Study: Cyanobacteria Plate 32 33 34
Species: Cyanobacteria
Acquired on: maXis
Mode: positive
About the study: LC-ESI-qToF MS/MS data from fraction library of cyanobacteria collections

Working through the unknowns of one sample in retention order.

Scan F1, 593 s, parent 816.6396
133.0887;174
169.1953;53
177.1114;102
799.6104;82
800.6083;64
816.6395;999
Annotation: Best ion formula, uncertain: C42H90NO13+.
Annotated peaks: 816.6395: precursor; 800.6083: C41H86NO13+ (CH4 lost); 799.6104: C42H87O13+ (NH3 lost); 177.1114: C8H17O4+; 169.1953: C12H25+

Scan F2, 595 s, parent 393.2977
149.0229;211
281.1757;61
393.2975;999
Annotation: Best ion formula, uncertain: C22H42NaO4+. A better scan would help confirm this.

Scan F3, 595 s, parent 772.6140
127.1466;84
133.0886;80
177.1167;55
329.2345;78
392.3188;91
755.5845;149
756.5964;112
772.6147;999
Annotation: The ion is C40H86NO12+. A better scan would help confirm this.

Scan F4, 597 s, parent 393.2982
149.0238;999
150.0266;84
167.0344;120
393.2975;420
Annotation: Likely formula C22H42O4 ([M+Na]+, ion C22H42NaO4+).

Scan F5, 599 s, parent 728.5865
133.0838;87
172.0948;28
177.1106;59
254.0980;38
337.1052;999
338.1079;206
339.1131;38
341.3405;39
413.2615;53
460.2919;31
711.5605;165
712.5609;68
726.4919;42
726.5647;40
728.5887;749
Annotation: Best ion formula, uncertain: C38H82NO11+.

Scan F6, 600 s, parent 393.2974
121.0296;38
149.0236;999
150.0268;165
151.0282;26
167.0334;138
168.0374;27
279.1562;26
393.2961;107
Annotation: Likely formula C22H42O4 ([M+Na]+, ion C22H42NaO4+).

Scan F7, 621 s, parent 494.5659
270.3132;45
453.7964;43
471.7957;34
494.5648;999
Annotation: Best ion formula, uncertain: C34H72N+. A better scan would help confirm this.

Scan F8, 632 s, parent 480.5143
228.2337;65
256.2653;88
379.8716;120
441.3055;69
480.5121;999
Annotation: Best ion formula, uncertain: C32H66NO+. A better scan would help confirm this.

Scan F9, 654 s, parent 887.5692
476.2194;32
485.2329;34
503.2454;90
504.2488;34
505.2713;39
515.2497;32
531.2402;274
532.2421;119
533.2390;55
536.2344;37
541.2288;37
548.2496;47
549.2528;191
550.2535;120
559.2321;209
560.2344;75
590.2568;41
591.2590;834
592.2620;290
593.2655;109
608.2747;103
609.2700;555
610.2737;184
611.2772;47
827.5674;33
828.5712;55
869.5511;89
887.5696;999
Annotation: Best ion formula, uncertain: C55H75N4O6+. Likely class: Tetrapyrroles and derivatives. A better scan would help confirm this.
Structure candidates for C55H74N4O6 [M+H]+, most likely first: Bacteriochlorophyll B, CC=C1c2cc3[nH]c4c(c3C)C(=O)C(C(=O)OC)c4c3nc(cc4[nH]c(cc(n2)C1C)c(C(C)=O)c4C)C(C)C3CCC(=O)OCC=C(C)CCCC(C)CCCC(C)CCCC(C)C (0.17); C=Cc1c2[nH]c(c1C)C=C1NC(=C3c4[nH]c(c(C)c4C(=O)C3C(=O)OC)C=c3[nH]c(c(C=O)c3CC)=C2)C(CCC(=O)OCC=C(C)CCCC(C)CCCC(C)CCCC(C)C)C1C (0.03); none of these (0.80)
Annotated peaks: 887.5696: precursor; 869.5511: C55H73N4O5+ (H2O lost); 828.5712: C54H74N3O4+ (CHNO2 lost); 609.2700: C35H37N4O6+; 608.2747: C36H38N3O6+; 591.2590: C35H35N4O5+; 590.2568: C37H36NO6+; 559.2321: C34H31N4O4+; 550.2535: C33H34N4O4+•; 549.2528: C33H33N4O4+; 533.2390: C29H33N4O6+; 531.2402: C33H31N4O3+

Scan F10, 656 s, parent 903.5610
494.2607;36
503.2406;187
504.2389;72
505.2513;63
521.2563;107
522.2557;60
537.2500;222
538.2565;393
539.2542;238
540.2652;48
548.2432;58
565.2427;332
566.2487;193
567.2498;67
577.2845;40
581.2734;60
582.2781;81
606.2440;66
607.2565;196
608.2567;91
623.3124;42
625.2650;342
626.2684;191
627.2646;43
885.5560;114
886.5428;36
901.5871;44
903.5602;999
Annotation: Likely formula C55H74N4O7 ([M+H]+, ion C55H75N4O7+). Likely class: Tetrapyrroles and derivatives. A better scan would help confirm this.
Structure candidates for C55H74N4O7 [M+H]+, most likely first: C=Cc1c(C)c2cc3nc(c4c5nc(cc6[nH]c(cc1[nH]2)c(C)c6CC)C(C)=C5C(=O)OC4(O)C(=O)OC)C(CCC(=O)OCC=C(C)CCCC(C)CCCC(C)CCCC(C)C)C3C (0.13); none of these (0.87)
Annotated peaks: 903.5602: precursor; 885.5560: C55H73N4O6+ (H2O lost); 625.2650: C35H37N4O7+; 623.3124: C38H43N2O6+; 607.2565: C35H35N4O6+; 606.2440: C35H34N4O6+•; 582.2781: C40H38O4+•; 581.2734: C34H37N4O5+; 577.2845: C35H37N4O4+; 566.2487: C33H34N4O5+•; 565.2427: C33H33N4O5+; 548.2432: C35H34NO5+; 540.2652: C36H34N3O2+; 537.2500: C32H33N4O4+; 522.2557: C38H34O2+•; 505.2513: C33H33N2O3+; 504.2389: C30H34NO6+; 494.2607: C35H32N3+

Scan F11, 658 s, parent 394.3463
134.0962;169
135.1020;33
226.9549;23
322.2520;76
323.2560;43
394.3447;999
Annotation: [M+H]+ of C28H43N, probably DODPA, CC(C)(C)CC(C)(C)c1ccc(Nc2ccc(C(C)(C)CC(C)(C)C)cc2)cc1. Likely class: Benzene and substituted derivatives.
Structure candidates for C28H43N [M+H]+, most likely first: DODPA, CC(C)(C)CC(C)(C)c1ccc(Nc2ccc(C(C)(C)CC(C)(C)C)cc2)cc1 (0.70); CCCCCC(C)(C)c1ccc(Nc2ccc(C(C)(C)CCCCC)cc2)cc1 (0.12); CCC(C)(C)C(C)(C)c1ccc(Nc2ccc(C(C)(C)C(C)(C)CC)cc2)cc1 (0.04); none of these (0.14)
Annotated peaks: 394.3447: precursor; 322.2520: C23H32N+ (*C(C)(C)c1ccc(Nc2ccc(C(C)(C)CC(C)(C)C)cc2)cc1); 134.0962: C9H12N+

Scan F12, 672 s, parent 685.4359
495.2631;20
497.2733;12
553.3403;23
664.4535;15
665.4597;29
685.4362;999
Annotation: Best ion formula, uncertain: C42H63NaO4P+. Another ion of the same compound would help confirm this.

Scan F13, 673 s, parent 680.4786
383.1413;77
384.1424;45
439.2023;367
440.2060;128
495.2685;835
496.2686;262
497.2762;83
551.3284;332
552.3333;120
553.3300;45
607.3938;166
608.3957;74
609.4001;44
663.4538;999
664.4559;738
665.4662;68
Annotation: [M+NH4]+ of C42H63O4P, probably Tris(2,4-di-tert-butylphenyl)phosphate, CC(C)(C)c1ccc(OP(=O)(Oc2ccc(C(C)(C)C)cc2C(C)(C)C)Oc2ccc(C(C)(C)C)cc2C(C)(C)C)c(C(C)(C)C)c1. Likely class: Organic phosphoric acids and derivatives.
Structure candidates for C42H63O4P [M+NH4]+, most likely first: Tris(2,4-di-tert-butylphenyl)phosphate, CC(C)(C)c1ccc(OP(=O)(Oc2ccc(C(C)(C)C)cc2C(C)(C)C)Oc2ccc(C(C)(C)C)cc2C(C)(C)C)c(C(C)(C)C)c1 (0.79); none of these (0.21)
Annotated peaks: 663.4538: C42H64O4P+ (NH3 lost); 607.3938: C38H56O4P+ (C4H11N lost); 551.3284: C34H48O4P+ (C8H19N lost); 495.2685: C30H40O4P+ (C12H27N lost); 439.2023: C26H32O4P+; 383.1413: C22H24O4P+

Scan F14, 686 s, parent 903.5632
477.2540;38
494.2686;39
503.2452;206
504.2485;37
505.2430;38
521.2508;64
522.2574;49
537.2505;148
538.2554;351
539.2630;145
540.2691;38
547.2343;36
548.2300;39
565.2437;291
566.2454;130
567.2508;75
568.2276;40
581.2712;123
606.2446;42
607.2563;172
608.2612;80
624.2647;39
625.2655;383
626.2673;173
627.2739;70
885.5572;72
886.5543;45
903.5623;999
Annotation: Likely formula C55H74N4O7 ([M+H]+, ion C55H75N4O7+).
Structure candidates for C55H74N4O7 [M+H]+, most likely first: C=Cc1c(C)c2cc3nc(c4c5nc(cc6[nH]c(cc1[nH]2)c(C)c6CC)C(C)=C5C(=O)OC4(O)C(=O)OC)C(CCC(=O)OCC=C(C)CCCC(C)CCCC(C)CCCC(C)C)C3C (0.35); none of these (0.65)
Annotated peaks: 903.5623: precursor; 886.5543: C55H74N4O6+•; 885.5572: C55H73N4O6+ (H2O lost); 625.2655: C35H37N4O7+; 607.2563: C35H35N4O6+; 606.2446: C37H36NO7+; 568.2276: C32H32N4O6+•; 565.2437: C33H33N4O5+; 547.2343: C33H31N4O4+; 539.2630: C32H35N4O4+; 537.2505: C32H33N4O4+; 522.2574: C29H36N3O6+; 505.2430: C28H33N4O5+; 494.2686: C33H36NO3+; 477.2540: C32H33N2O2+

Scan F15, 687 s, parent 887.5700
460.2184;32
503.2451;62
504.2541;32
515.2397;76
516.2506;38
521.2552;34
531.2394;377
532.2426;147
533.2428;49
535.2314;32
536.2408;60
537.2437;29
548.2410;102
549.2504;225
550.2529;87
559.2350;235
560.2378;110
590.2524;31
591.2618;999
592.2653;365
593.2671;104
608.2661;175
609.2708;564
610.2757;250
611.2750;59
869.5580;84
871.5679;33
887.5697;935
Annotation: Best ion formula, uncertain: C55H75N4O6+. A better scan would help confirm this.
Structure candidates for C55H74N4O6 [M+H]+, most likely first: Bacteriochlorophyll B, CC=C1c2cc3[nH]c4c(c3C)C(=O)C(C(=O)OC)c4c3nc(cc4[nH]c(cc(n2)C1C)c(C(C)=O)c4C)C(C)C3CCC(=O)OCC=C(C)CCCC(C)CCCC(C)CCCC(C)C (0.11); C=Cc1c(=CO)c2cc3nc(c4c5nc(cc6[nH]c(cc1[nH]2)c(C)c6CC)=C(C)C5=C(O)C4C(=O)OC)C(CCC(=O)OCC=C(C)CCCC(C)CCCC(C)CCCC(C)C)C3C (0.04); C=Cc1c2[nH]c(c1C)C=C1NC(=C3c4[nH]c(c(C)c4C(=O)C3C(=O)OC)C=c3[nH]c(c(C=O)c3CC)=C2)C(CCC(=O)OCC=C(C)CCCC(C)CCCC(C)CCCC(C)C)C1C (0.03); none of these (0.82)
Annotated peaks: 887.5697: precursor; 869.5580: C55H73N4O5+ (H2O lost); 609.2708: C35H37N4O6+; 608.2661: C35H36N4O6+•; 591.2618: C35H35N4O5+; 559.2350: C34H31N4O4+; 549.2504: C33H33N4O4+; 548.2410: C35H34NO5+; 536.2408: C34H34NO5+; 531.2394: C33H31N4O3+; 515.2397: C32H35O6+

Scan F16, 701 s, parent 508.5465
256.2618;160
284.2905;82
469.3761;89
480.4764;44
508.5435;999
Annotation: The ion is C34H70NO+.

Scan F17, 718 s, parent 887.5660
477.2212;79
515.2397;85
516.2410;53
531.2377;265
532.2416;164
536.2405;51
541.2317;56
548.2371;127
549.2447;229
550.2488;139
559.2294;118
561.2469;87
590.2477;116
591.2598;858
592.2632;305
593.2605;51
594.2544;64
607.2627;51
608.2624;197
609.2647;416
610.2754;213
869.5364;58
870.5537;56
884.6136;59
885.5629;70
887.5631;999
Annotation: Likely formula C55H74N4O6 ([M+H]+, ion C55H75N4O6+). Likely class: Tetrapyrroles and derivatives. A better scan would help confirm this.
Structure candidates for C55H74N4O6 [M+H]+, most likely first: Bacteriochlorophyll B, CC=C1c2cc3[nH]c4c(c3C)C(=O)C(C(=O)OC)c4c3nc(cc4[nH]c(cc(n2)C1C)c(C(C)=O)c4C)C(C)C3CCC(=O)OCC=C(C)CCCC(C)CCCC(C)CCCC(C)C (0.16); C=Cc1c(=CO)c2cc3nc(c4c5nc(cc6[nH]c(cc1[nH]2)c(C)c6CC)=C(C)C5=C(O)C4C(=O)OC)C(CCC(=O)OCC=C(C)CCCC(C)CCCC(C)CCCC(C)C)C3C (0.04); C=CC1=C(C)c2cc3[nH]c(c4c5[nH]c(cc6nc(cc1n2)C(CO)=C6CC)c(C)c5C(O)=C4C(=O)OC)C(CCC(=O)OCC=C(C)CCCC(C)CCCC(C)CCCC(C)C)C3C (0.03); none of these (0.77)
Annotated peaks: 887.5631: precursor; 610.2754: C35H38N4O6+•; 608.2624: C35H36N4O6+•; 593.2605: C36H37N2O6+; 591.2598: C35H35N4O5+; 561.2469: C34H33N4O4+; 550.2488: C34H34N2O5+•; 541.2317: C32H33N2O6+; 536.2405: C34H34NO5+; 532.2416: C30H34N3O6+; 531.2377: C33H31N4O3+; 515.2397: C32H35O6+; 477.2212: C36H29O+

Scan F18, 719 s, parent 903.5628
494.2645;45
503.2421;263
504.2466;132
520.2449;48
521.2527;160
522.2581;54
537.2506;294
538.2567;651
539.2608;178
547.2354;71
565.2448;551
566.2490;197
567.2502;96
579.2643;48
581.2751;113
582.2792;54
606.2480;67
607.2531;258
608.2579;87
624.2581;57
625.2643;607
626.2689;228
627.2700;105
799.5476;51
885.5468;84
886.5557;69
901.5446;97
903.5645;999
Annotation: Likely formula C55H74N4O7 ([M+H]+, ion C55H75N4O7+).
Structure candidates for C55H74N4O7 [M+H]+, most likely first: C=Cc1c(C)c2cc3nc(c4c5nc(cc6[nH]c(cc1[nH]2)c(C)c6CC)C(C)=C5C(=O)OC4(O)C(=O)OC)C(CCC(=O)OCC=C(C)CCCC(C)CCCC(C)CCCC(C)C)C3C (0.53); none of these (0.47)
Annotated peaks: 903.5645: precursor; 886.5557: C55H74N4O6+•; 885.5468: C55H73N4O6+ (H2O lost); 625.2643: C35H37N4O7+; 607.2531: C35H35N4O6+; 606.2480: C37H36NO7+; 581.2751: C34H37N4O5+; 565.2448: C33H33N4O5+; 547.2354: C33H31N4O4+; 537.2506: C32H33N4O4+; 504.2466: C29H34N3O5+; 494.2645: C28H36N3O5+

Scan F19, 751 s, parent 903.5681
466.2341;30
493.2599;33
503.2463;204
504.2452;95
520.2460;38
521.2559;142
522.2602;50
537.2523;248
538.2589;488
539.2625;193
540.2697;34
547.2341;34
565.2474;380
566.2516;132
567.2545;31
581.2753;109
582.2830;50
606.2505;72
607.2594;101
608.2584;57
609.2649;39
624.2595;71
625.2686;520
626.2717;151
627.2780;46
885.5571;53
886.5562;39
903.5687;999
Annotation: Likely formula C55H74N4O7 ([M+H]+, ion C55H75N4O7+).
Structure candidates for C55H74N4O7 [M+H]+, most likely first: C=Cc1c(C)c2cc3nc(c4c5nc(cc6[nH]c(cc1[nH]2)c(C)c6CC)C(C)=C5C(=O)OC4(O)C(=O)OC)C(CCC(=O)OCC=C(C)CCCC(C)CCCC(C)CCCC(C)C)C3C (0.53); none of these (0.47)
Annotated peaks: 903.5687: precursor; 885.5571: C55H73N4O6+ (H2O lost); 625.2686: C35H37N4O7+; 624.2595: C35H36N4O7+•; 608.2584: C35H36N4O6+•; 607.2594: C37H37NO7+•; 606.2505: C37H36NO7+; 582.2830: C36H40NO6+; 581.2753: C34H37N4O5+; 565.2474: C33H33N4O5+; 547.2341: C33H31N4O4+; 540.2697: C29H38N3O7+; 538.2589: C34H36NO5+; 537.2523: C32H33N4O4+; 466.2341: C26H32N3O5+
